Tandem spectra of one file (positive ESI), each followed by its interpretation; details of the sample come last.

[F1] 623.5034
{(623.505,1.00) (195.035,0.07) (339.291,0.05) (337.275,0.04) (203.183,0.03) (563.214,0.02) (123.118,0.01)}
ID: Tentative composition C41H67O4+. A better scan would help confirm this. RT = 9.5 min

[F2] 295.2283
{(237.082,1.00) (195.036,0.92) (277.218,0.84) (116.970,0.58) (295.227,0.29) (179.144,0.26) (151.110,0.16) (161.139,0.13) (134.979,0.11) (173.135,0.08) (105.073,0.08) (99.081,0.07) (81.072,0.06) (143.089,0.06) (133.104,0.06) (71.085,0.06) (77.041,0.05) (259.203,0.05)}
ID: Low-mass fragments fit 99.081 C6H11O+, 71.085 C5H11+. No confident formula. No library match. RT = 9.4 min

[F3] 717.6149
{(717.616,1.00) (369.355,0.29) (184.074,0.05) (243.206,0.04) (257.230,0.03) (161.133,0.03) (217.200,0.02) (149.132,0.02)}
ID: Low-mass fragments fit 161.133 C12H17+. Candidate ion formulas, none certain: C44H81N2O5+, score 0.08. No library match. RT = 9.7 min

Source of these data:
Study organism: Homo sapiens/Rattus norvegicus
Study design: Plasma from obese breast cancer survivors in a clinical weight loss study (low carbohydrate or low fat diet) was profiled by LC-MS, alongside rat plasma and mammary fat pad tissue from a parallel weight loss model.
Run details: method: QTOF positive mode
Project: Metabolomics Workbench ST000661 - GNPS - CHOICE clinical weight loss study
